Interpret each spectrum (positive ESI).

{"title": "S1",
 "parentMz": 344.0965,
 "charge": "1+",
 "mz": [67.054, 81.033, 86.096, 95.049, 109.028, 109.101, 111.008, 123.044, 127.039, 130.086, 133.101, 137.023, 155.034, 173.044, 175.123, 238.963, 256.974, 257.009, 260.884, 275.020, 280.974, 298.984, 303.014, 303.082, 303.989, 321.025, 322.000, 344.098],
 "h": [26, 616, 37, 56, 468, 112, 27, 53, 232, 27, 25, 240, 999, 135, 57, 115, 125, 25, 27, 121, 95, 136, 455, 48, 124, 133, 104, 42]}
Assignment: Ion C14H18NO9+, likely [M+NH4]+ of C14H14O9; structure open. Confidence 0.81. Elutes at 129 s.
Fragment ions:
- 344.098 = precursor
- 173.044 = C7H9O5+ (loss of C7H9NO4)
- 155.034 = C7H7O4+ (loss of C7H11NO5)
- 137.023 = C7H5O3+
- 127.039 = C6H7O3+
- 123.044 = C7H7O2+
- 109.101 = C8H13+
- 109.028 = C6H5O2+
- 95.049 = C6H7O+
- 81.033 = C5H5O+

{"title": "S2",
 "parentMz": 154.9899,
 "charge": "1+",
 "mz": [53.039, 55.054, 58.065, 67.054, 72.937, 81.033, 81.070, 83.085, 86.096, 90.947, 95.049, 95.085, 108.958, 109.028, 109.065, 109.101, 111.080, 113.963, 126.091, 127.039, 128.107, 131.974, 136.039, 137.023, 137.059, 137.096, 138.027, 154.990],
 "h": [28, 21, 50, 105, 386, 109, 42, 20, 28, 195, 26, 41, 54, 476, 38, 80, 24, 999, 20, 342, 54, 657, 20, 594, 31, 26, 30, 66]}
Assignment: Reads as iron adduct ion (FeC4H7N2O+). Confidence 0.93. Elutes at 130 s.

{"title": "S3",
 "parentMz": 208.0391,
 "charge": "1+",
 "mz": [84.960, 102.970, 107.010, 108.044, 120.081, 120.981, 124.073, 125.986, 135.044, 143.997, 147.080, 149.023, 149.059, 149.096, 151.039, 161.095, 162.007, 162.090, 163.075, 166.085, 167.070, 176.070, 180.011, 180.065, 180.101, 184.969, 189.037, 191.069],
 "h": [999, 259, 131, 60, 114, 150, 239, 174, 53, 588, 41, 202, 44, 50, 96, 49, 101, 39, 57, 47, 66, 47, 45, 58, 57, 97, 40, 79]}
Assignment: Reads as inorganic or metal-containing ion. A better scan would help confirm this. Confidence 0.78. Elutes at 130 s.

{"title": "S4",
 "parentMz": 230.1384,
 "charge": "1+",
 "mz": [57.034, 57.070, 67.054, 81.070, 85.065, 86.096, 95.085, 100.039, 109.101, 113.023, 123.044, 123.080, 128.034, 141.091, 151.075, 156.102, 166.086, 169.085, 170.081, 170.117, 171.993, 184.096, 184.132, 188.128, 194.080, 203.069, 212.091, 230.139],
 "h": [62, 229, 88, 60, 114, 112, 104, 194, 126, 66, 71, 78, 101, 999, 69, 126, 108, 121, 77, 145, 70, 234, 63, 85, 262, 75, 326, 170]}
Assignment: Ion C11H20NO4+, likely [M+H]+ of C11H19NO4; structure open. Confidence 0.85. Elutes at 130 s.
Fragment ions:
- 230.139 = precursor
- 188.128 = C9H18NO3+ (loss of C2H2O)
- 184.132 = C10H18NO2+ (loss of CH2O2)
- 184.096 = C9H14NO3+ (loss of C2H6O)
- 170.117 = C9H16NO2+ (loss of C2H4O2)
- 170.081 = C8H12NO3+ (loss of C3H8O)
- 169.085 = C9H13O3+ (loss of C2H7NO)
- 166.086 = C9H12NO2+ (loss of C2H8O2)
- 156.102 = C8H14NO2+ (loss of C3H6O2)
- 151.075 = C9H11O2+ (loss of C2H9NO2)
- 141.091 = C8H13O2+ (loss of C3H7NO2)
- 128.034 = C5H6NO3+ (loss of C6H14O)
- 123.080 = C8H11O+ (loss of C3H9NO3)
- 123.044 = C7H7O2+ (loss of C4H13NO2)
- 113.023 = C5H5O3+ (loss of C6H15NO)
- 109.101 = C8H13+ (loss of C3H7NO4)
- 100.039 = C4H6NO2+ (loss of C7H14O2)
- 95.085 = C7H11+ (loss of C4H9NO4)
- 86.096 = C5H12N+ (loss of C6H8O4)
- 85.065 = C5H9O+ (loss of C6H11NO3)
- 81.070 = C6H9+ (loss of C5H11NO4)
- 67.054 = C5H7+ (loss of C6H13NO4)
- 57.070 = C4H9+ (loss of C7H11NO4)
- 57.034 = C3H5O+ (loss of C8H15NO3)

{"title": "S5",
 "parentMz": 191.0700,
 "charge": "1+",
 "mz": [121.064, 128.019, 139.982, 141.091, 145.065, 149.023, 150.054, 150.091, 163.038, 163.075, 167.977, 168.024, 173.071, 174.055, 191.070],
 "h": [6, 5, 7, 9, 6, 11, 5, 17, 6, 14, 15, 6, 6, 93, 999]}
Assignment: Tentative composition C11H11O3+. A better scan would help confirm this. Elutes at 131 s.

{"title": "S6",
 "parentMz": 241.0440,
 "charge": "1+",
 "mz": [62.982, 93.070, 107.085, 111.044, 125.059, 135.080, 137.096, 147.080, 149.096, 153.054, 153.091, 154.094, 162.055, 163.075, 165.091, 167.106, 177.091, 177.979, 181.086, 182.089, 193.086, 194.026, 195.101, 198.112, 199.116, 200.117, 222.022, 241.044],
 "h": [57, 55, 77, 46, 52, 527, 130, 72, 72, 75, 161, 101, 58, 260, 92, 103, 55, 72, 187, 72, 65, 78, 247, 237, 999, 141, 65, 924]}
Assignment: Unknown. Elutes at 131 s.

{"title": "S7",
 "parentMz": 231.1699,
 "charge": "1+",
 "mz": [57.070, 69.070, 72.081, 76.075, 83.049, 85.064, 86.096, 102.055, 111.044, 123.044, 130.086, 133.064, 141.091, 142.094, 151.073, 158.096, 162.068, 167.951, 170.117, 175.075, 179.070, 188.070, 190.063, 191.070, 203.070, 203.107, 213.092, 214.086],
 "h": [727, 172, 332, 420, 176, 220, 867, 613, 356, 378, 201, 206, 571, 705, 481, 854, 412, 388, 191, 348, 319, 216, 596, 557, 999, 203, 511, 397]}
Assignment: Tentative composition C11H23N2O3+. A better scan would help confirm this. Elutes at 132 s.

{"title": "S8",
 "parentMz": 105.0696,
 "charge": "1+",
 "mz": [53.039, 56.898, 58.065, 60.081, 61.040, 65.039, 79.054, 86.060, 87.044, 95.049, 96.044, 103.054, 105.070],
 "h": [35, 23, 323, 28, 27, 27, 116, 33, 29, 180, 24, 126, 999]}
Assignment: The ion is C8H9+. Possibly formed in the source. Elutes at 132 s.

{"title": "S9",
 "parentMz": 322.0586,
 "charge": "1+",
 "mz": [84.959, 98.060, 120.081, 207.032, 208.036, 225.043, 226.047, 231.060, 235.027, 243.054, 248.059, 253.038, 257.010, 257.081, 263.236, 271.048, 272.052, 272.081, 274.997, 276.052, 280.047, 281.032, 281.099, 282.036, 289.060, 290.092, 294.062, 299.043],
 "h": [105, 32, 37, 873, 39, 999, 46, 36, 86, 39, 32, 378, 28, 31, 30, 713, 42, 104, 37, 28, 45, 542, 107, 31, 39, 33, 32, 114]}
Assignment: Reads as siloxane background ion. Confidence 0.95. Elutes at 135 s.

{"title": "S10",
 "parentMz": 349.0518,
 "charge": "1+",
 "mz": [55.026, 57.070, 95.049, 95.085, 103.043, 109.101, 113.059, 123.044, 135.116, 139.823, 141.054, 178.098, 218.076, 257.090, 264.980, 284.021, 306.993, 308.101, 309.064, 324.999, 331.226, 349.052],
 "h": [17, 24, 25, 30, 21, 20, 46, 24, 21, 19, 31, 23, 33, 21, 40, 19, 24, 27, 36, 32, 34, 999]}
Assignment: Tentative composition C14H14NaO9+. Another ion of the same compound would help confirm this. Elutes at 135 s.

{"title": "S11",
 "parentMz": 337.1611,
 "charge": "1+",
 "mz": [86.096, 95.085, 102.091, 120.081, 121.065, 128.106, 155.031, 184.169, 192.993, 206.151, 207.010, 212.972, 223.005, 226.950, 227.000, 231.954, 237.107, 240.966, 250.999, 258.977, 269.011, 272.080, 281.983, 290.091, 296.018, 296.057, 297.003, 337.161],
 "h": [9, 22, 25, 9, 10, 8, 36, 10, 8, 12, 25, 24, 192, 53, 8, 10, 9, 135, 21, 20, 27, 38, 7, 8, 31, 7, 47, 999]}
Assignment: Tentative composition C16H26NaO6+. Another ion of the same compound would help confirm this. Elutes at 136 s.

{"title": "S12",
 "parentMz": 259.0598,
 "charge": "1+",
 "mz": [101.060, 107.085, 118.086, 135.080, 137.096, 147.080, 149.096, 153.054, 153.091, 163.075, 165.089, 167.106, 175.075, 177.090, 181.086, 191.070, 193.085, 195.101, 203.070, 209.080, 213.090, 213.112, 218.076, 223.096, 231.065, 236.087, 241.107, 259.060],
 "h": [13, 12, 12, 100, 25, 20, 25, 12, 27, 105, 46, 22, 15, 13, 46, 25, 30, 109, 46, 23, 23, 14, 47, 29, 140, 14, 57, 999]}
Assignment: The ion is C14H11O5+. A better scan would help confirm this. Elutes at 136 s.

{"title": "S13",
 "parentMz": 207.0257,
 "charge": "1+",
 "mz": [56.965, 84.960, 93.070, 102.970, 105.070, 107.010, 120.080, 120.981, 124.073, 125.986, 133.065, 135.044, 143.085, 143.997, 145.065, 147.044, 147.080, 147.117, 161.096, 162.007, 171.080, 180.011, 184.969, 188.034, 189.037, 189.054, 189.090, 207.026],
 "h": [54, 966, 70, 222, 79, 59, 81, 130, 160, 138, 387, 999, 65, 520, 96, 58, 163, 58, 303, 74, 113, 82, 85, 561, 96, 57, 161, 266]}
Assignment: Tentative composition C8H8NaO5+. Another ion of the same compound would help confirm this. Much of the strong signal is not assigned to this ion. Elutes at 137 s.

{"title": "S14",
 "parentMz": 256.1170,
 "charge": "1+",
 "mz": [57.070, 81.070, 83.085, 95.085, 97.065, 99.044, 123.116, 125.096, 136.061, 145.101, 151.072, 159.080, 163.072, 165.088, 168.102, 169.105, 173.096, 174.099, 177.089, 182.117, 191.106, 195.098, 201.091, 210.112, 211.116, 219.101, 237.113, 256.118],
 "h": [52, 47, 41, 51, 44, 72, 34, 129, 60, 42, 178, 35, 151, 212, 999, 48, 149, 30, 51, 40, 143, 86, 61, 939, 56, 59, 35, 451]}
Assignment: Tentative composition C12H18NO5+. Confidence 0.81. Elutes at 138 s.
Fragment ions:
- 256.118 = precursor
- 210.112 = C11H16NO3+ (loss of CH2O2)
- 168.102 = C9H14NO2+ (loss of C3H4O3)
- 145.101 = C11H13+ (loss of CH5NO5)
- 125.096 = C8H13O+ (loss of C4H5NO4)
- 99.044 = C5H7O2+ (loss of C7H11NO3)
- 97.065 = C6H9O+ (loss of C6H9NO4)
- 95.085 = C7H11+ (loss of C5H7NO5)
- 83.085 = C6H11+ (loss of C6H7NO5)
- 81.070 = C6H9+ (loss of C6H9NO5)
- 57.070 = C4H9+ (loss of C8H9NO5)

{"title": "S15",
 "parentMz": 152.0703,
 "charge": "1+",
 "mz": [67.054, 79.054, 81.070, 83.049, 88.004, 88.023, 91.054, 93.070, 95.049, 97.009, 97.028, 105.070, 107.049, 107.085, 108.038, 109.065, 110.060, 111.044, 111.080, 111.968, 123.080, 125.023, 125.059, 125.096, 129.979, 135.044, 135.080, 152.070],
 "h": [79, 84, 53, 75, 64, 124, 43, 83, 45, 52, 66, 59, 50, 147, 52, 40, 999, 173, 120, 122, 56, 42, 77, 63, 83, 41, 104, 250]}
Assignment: Ion C8H10NO2+, likely [M+H]+ of C8H9NO2; structure open. Confidence 0.82. Elutes at 138 s.
Candidates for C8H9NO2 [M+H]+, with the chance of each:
- Acetaminophen, CC(=O)Nc1ccc(O)cc1 (30%)
- 3-Acetamidophenol, CC(=O)Nc1cccc(O)c1 (17%)
- other (53%)
Fragment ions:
- 152.070 = precursor
- 135.044 = C8H7O2+ (loss of NH3)
- 125.059 = C7H9O2+ (loss of HCN)
- 111.044 = C6H7O2+ (loss of C2H3N)
- 110.060 = C6H8NO+ (loss of C2H2O)
- 109.065 = C7H9O+ (loss of HNCO)
- 107.049 = C7H7O+ (loss of CH3NO)
- 97.028 = C5H5O2+ (loss of C3H5N)
- 95.049 = C6H7O+ (loss of C2H3NO)
- 93.070 = C7H9+ (loss of CHNO2)
- 91.054 = C7H7+ (loss of CH3NO2)
- 83.049 = C5H7O+ (loss of C3H3NO)
- 81.070 = C6H9+ (loss of C2HNO2)
- 79.054 = C6H7+ (loss of C2H3NO2)
- 67.054 = C5H7+ (loss of C3H3NO2)

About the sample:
Sample origin: Alternaria
Instrument: Q Exactive
Extract: ethyl acetate
Time: 3 weeks
Method: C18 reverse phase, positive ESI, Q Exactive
Material: fungal culture extract
Dataset: Chemical and Genetic Fungal Diversity
Keywords: LCMS, ALTERNARIA
